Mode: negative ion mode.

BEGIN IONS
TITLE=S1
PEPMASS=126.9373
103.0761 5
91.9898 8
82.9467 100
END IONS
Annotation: Likely inorganic or metal-containing ion. This scan alone may not settle the call. Estimated probability 0.78. Retention time: 21.3 min. Energy setting: 53.

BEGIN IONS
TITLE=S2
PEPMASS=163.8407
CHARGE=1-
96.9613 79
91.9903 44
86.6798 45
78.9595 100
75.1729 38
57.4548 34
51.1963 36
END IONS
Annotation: Likely inorganic or metal-containing ion. Estimated probability 0.80. The spectrum may be mixed. Retention time: 21.3 min. Energy setting: 53.

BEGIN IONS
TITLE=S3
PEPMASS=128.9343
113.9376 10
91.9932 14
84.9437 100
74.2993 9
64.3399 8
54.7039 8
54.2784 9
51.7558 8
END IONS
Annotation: Likely inorganic or metal-containing ion. This scan alone may not settle the call. Estimated probability 0.78. Retention time: 21.3 min. Energy setting: 53.

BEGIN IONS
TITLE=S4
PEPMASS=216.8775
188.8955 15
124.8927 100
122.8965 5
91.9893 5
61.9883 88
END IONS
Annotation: Likely inorganic or metal-containing ion. Estimated probability 0.80. Retention time: 21.3 min. Energy setting: 53.

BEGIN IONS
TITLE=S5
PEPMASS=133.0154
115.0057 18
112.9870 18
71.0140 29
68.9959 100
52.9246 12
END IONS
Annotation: By mass alone: 71.0140 C3H3O2-. The spectrum may be mixed. Retention time: 21.4 min. Energy setting: 53.

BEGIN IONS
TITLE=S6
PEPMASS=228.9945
182.9897 8 C3HF6O2-
112.9871 30
68.9959 100 CF3-
END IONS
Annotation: Ion formula probably C4H3F6O4-. Estimated probability 0.84. Retention time: 21.4 min. Energy setting: 53.

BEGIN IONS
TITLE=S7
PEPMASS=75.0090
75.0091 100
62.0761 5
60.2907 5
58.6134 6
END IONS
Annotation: Ion formula C2H3O3-; adduct and structure open. This scan alone may not settle the call. Retention time: 21.5 min. Energy setting: 53.

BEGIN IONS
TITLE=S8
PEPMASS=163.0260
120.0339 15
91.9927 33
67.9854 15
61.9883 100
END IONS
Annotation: Ion formula probably C6H3N4O2-. The spectrum may be mixed. Retention time: 21.5 min. Energy setting: 53.

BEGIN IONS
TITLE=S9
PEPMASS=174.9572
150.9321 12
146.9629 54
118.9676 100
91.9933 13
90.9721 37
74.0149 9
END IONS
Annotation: Probably not a sample metabolite as such: calcium adduct ion, CaC3H3O6-. Estimated probability 0.89. Retention time: 21.6 min. Energy setting: 53.

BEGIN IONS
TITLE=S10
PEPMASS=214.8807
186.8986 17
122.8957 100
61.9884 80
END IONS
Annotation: Likely inorganic or metal-containing ion. Estimated probability 0.80. Retention time: 21.7 min. Energy setting: 53.

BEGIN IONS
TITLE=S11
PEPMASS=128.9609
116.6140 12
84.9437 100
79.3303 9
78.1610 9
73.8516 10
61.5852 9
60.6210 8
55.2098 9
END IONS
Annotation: Likely inorganic or metal-containing ion. This scan alone may not settle the call. Estimated probability 0.78. The spectrum may be mixed. Retention time: 21.7 min. Energy setting: 53.

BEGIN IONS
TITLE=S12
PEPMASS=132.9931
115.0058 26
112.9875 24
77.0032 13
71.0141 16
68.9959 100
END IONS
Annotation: By mass alone: 71.0141 C3H3O2-. The spectrum may be mixed. Retention time: 21.7 min. Energy setting: 53.

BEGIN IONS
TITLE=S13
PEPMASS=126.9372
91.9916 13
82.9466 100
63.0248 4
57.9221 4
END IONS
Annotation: Likely inorganic or metal-containing ion. Estimated probability 0.65. Retention time: 21.7 min. Energy setting: 53.

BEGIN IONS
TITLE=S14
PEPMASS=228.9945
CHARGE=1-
113.9907 13
112.9876 18
91.9905 15
69.9991 37
68.9958 100 CF3-
END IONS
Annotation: Ion formula probably C4H3F6O4-. This scan alone may not settle the call. Estimated probability 0.83. Retention time: 21.7 min. Energy setting: 53.

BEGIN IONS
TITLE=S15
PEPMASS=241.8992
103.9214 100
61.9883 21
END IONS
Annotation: Likely inorganic or metal-containing ion. This scan alone may not settle the call. Estimated probability 0.78. Retention time: 21.7 min. Energy setting: 53.

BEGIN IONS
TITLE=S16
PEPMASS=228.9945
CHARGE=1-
182.9896 8 C3HF6O2-
112.9872 28
68.9959 100 CF3-
END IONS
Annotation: Ion formula probably C4H3F6O4-. Estimated probability 0.84. Retention time: 21.8 min. Energy setting: 53.

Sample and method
MS platform: Thermo Q Exactive Orbitrap
Study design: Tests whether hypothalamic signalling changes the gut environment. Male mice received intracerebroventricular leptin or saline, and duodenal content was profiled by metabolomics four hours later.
Run type: pooled QC
Sample: material: Duodenum; chromatography: HILIC; Merck SeQuant ZIC-HILIC (150 x 2.1 mm, 5 µm)
Title: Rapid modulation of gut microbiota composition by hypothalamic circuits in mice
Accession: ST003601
